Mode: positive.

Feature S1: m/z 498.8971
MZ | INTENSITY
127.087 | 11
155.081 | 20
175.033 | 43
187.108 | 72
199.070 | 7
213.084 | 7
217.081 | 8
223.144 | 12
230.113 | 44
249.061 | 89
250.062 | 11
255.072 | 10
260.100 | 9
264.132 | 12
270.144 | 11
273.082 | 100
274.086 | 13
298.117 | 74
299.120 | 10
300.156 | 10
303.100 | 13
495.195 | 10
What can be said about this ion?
Likely inorganic or metal-containing ion. This scan alone may not settle the call. Observed at 95 s.

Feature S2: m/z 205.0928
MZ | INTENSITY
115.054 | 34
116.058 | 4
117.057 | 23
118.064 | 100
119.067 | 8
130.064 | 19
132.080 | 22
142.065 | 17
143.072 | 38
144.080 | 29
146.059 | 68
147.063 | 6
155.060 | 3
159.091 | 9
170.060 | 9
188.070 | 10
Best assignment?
Likely Tryptophan, NC(Cc1c[nH]c2ccccc12)C(=O)O (C11H12N2O2, [M+H]+). Likely class: Indoles and derivatives. Observed at 97 s.
Chance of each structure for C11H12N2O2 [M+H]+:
  Tryptophan, NC(Cc1c[nH]c2ccccc12)C(=O)O 0.72
  none of these 0.28
Peak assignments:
  115.054: C9H7+ (loss of C2H6N2O2)
  118.064: C8H8N+ (piece *c1c[nH]c2ccccc12)
  130.064: C9H8N+ indolylmethyl (quinolinium)
  132.080: C9H10N+ (piece *Cc1c[nH]c2ccccc12)
  142.065: C10H8N+ (loss of CH5NO2)
  144.080: C10H10N+ (loss of CH3NO2)
  146.059: C9H8NO+ (loss of C2H5NO)
  159.091: C10H11N2+ tryptophan immonium
  170.060: C11H8NO+ (loss of H2O + NH3)
  188.070: C11H10NO2+ (loss of NH3)

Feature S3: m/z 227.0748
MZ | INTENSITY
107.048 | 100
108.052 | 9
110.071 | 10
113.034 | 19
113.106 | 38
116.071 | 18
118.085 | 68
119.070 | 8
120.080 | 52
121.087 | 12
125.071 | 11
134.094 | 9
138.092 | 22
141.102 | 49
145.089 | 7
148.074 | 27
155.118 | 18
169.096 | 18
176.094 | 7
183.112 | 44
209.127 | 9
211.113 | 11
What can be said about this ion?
[M+Na]+ of C11H12N2O2; best candidate, uncertain: Tryptophan, NC(Cc1c[nH]c2ccccc12)C(=O)O. This ion alone may not settle the call. Observed at 99 s.
Peak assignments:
  107.048: C7H7O+
  116.071: C5H10NO2+
  120.080: C8H10N+
  125.071: C6H9N2O+
  134.094: C9H12N+ (loss of C2NNaO2)

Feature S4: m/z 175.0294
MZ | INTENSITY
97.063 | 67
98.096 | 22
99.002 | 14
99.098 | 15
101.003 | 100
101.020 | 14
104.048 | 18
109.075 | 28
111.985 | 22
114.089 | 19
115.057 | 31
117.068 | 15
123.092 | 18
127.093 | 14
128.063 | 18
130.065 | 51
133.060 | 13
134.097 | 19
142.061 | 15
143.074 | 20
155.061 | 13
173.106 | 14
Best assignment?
Unknown. Observed at 101 s.

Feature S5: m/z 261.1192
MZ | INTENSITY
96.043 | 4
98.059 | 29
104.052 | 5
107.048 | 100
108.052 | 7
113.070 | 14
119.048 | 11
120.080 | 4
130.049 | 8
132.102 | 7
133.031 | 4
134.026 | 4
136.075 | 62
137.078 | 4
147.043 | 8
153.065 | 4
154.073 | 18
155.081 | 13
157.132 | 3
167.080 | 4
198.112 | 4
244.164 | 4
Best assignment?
[M+H]+ of C14H16N2O3; probably cyclo(tyrosyl-prolyl), O=C1NC(Cc2ccc(O)cc2)C(=O)N2CCCC12 or a near isomer. Likely class: Carboxylic acids and derivatives. Observed at 101 s.
Chance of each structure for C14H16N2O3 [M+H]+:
  cyclo(tyrosyl-prolyl), O=C1NC(Cc2ccc(O)cc2)C(=O)N2CCCC12 0.85
  O=C1NC2CCCN(C2=O)C1Cc1ccc(O)cc1 0.04
  none of these 0.11
Peak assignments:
  96.043: C5H6NO+
  98.059: C5H8NO+
  107.048: C7H7O+
  113.070: C5H9N2O+
  119.048: C8H7O+
  130.049: C5H8NO3+
  136.075: C8H10NO+
  147.043: C9H7O2+
  155.081: C7H11N2O2+

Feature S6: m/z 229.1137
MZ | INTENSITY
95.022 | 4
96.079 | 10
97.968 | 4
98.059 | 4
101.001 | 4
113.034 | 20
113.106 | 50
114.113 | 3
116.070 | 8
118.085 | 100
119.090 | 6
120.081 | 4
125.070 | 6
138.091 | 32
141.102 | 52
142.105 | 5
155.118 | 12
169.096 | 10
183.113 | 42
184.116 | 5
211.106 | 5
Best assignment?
By mass alone: 118.085 C5H12NO2+, 116.070 C5H10NO2+, 113.106 C6H13N2+. Observed at 102 s.

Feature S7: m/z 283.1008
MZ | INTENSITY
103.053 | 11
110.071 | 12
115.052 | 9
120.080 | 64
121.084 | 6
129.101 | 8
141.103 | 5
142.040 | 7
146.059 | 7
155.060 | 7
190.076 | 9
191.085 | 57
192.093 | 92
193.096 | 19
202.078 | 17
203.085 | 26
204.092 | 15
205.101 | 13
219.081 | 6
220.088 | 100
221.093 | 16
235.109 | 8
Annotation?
The ion is C14H16N2NaO3+. This ion alone may not settle the call. Observed at 103 s.

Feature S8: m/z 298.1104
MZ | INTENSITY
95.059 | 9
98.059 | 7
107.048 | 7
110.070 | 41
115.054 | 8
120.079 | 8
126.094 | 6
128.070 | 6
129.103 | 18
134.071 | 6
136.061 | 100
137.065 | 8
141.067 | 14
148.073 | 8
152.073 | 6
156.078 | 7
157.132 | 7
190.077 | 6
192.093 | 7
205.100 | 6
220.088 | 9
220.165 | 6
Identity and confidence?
Mass differences fit C6H10O5 to 136.061. Observed at 105 s.

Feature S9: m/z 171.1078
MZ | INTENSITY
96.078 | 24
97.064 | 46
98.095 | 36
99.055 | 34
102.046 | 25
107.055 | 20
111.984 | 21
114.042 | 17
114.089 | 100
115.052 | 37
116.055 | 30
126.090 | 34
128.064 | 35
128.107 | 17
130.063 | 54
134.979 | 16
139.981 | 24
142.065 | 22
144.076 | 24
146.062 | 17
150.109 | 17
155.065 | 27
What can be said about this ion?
By mass alone: 98.095 C6H12N+. Observed at 106 s.

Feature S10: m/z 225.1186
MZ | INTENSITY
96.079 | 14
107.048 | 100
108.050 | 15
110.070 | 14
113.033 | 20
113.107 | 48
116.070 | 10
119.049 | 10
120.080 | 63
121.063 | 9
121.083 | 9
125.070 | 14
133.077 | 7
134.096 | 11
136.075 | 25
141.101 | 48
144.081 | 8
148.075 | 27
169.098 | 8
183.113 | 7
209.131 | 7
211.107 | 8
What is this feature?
Mass differences fit C5H7NO3 to 96.079. By mass alone: 116.070 C5H10NO2+, 113.107 C6H13N2+. Observed at 109 s.

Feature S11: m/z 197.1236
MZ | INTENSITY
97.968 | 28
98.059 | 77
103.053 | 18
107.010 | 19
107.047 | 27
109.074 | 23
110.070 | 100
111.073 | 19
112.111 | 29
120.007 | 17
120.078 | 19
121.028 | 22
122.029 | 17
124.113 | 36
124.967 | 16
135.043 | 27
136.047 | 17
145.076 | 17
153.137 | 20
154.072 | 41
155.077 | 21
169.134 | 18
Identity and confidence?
By mass alone: 124.113 C8H14N+, 112.111 C7H14N+. Observed at 115 s.

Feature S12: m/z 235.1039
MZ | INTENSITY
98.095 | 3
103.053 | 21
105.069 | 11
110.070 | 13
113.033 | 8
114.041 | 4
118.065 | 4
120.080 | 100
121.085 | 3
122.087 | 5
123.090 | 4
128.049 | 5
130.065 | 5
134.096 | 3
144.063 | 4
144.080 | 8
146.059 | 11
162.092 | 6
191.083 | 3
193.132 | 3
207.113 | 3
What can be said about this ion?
Ranked ion formulas (unconfirmed): C12H15N2O3+ (93% of fragment height). Observed at 116 s.

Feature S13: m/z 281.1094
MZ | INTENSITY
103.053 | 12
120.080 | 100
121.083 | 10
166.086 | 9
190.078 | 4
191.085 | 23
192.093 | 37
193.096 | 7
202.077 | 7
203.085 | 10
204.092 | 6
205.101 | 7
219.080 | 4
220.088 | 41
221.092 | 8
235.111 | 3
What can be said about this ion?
Ion formula probably C13H17N2O5+. This scan alone may not settle the call. Much of the strong signal is not assigned to this ion. Observed at 118 s.

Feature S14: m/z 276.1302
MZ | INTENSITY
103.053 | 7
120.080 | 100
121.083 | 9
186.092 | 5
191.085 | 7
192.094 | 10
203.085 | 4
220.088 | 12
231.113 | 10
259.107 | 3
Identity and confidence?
Ranked ion formulas (unconfirmed): C14H18N3O3+ (62% of fragment height). Observed at 123 s.

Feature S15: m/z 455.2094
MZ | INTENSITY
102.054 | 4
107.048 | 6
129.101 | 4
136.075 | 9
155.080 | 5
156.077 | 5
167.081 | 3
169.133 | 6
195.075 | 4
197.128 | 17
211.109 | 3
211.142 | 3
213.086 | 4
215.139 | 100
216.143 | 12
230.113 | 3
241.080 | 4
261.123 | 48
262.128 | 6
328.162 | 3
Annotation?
C20H31N4O8+; most likely C20H30N4O8 as [M+H]+. No structure assigned. Observed at 126 s.
Chance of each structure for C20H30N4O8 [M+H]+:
  CC(C)C(NC(=O)C1CCCN1C(=O)C(CCC(=O)O)NC(=O)C1CCC(=O)N1)C(=O)O (in silico) 0.13
  none of these 0.87
Peak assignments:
  107.048: C7H7O+
  129.101: C6H13N2O+
  136.075: C8H10NO+
  155.080: C7H11N2O2+
  156.077: C6H10N3O2+
  169.133: C9H17N2O+
  197.128: C10H17N2O2+
  213.086: C9H13N2O4+
  215.139: C10H19N2O3+

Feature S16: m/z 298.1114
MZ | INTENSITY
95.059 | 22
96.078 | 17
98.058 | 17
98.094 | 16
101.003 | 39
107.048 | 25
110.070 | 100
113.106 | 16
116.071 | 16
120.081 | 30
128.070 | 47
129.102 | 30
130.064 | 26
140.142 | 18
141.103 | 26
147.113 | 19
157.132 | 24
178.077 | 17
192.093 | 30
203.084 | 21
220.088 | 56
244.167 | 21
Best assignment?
By mass alone: 140.142 C9H18N+, 116.071 C5H10NO2+, 113.106 C6H13N2+, 98.094 C6H12N+. Observed at 130 s.

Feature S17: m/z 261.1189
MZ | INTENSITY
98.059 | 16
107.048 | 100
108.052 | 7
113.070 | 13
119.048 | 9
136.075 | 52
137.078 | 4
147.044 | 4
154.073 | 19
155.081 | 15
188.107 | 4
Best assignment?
[M+H]+ of C14H16N2O3; probably cyclo(tyrosyl-prolyl), O=C1NC(Cc2ccc(O)cc2)C(=O)N2CCCC12 or a near isomer. Likely class: Carboxylic acids and derivatives. Observed at 130 s.
Chance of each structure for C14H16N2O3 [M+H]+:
  cyclo(tyrosyl-prolyl), O=C1NC(Cc2ccc(O)cc2)C(=O)N2CCCC12 0.87
  O=C1NC2CCCN(C2=O)C1Cc1ccc(O)cc1 0.04
  none of these 0.09
Peak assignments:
  98.059: C5H8NO+
  107.048: C7H7O+
  113.070: C5H9N2O+
  119.048: C8H7O+
  136.075: C8H10NO+
  155.081: C7H11N2O2+

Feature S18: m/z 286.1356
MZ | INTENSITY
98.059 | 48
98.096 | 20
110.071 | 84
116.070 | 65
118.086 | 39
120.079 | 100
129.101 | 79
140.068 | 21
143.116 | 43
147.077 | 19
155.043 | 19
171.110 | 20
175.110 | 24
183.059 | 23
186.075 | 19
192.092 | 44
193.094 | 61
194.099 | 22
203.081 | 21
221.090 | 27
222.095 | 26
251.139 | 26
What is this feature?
By mass alone: 118.086 C5H12NO2+, 116.070 C5H10NO2+, 98.096 C6H12N+. Observed at 133 s.

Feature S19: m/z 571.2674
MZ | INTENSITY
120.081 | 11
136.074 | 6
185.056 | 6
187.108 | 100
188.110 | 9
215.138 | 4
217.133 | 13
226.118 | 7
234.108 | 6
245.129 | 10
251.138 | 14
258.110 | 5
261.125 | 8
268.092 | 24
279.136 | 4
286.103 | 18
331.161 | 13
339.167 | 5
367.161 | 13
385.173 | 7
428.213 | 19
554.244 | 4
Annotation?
Ion formula probably C24H39N6O10+. This scan alone may not settle the call. Observed at 139 s.
Peak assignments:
  120.081: C8H10N+
  136.074: C8H10NO+
  187.108: C8H15N2O3+
  215.138: C10H19N2O3+
  217.133: C13H17N2O+
  226.118: C10H16N3O3+
  234.108: C8H16N3O5+
  251.138: C13H19N2O3+
  258.110: C15H16NO3+
  339.167: C15H23N4O5+
  554.244: C24H36N5O10+ (loss of NH3)

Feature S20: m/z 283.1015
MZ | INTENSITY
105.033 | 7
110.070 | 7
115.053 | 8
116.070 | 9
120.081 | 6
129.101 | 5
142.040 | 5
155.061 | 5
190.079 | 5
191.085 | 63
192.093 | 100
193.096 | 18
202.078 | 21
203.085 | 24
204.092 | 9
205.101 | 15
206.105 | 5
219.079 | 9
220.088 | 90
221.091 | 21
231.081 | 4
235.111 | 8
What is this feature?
The ion is C14H16N2NaO3+. This ion alone may not settle the call. Much of the strong signal is not assigned to this ion. Observed at 142 s.

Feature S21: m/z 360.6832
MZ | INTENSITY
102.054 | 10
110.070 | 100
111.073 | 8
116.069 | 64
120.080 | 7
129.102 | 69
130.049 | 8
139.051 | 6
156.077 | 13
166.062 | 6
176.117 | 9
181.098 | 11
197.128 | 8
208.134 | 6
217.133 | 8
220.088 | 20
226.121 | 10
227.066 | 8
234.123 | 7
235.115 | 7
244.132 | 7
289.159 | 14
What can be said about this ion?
By mass alone: 116.069 C5H10NO2+, 102.054 C4H8NO2+. Observed at 186 s.

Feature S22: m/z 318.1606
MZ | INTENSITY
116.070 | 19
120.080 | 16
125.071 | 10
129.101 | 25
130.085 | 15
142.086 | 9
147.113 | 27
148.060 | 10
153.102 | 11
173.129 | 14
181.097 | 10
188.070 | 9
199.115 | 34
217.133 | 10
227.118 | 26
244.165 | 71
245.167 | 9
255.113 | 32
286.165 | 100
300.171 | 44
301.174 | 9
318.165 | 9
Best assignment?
Ion formula probably C13H24N3O6+. This spectrum alone may not be enough to confirm it. Observed at 199 s.

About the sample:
Organism or sample type: Photorhabdus or Xenorhabdus
Acquired on: impact
Preparation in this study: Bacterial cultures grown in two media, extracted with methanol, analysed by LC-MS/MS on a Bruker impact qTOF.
Extract: methanol
Method: Bruker impact qTOF LC-MS/MS
Material: bacterial culture extract
Project: PhotoXeno Thai screen
Tags: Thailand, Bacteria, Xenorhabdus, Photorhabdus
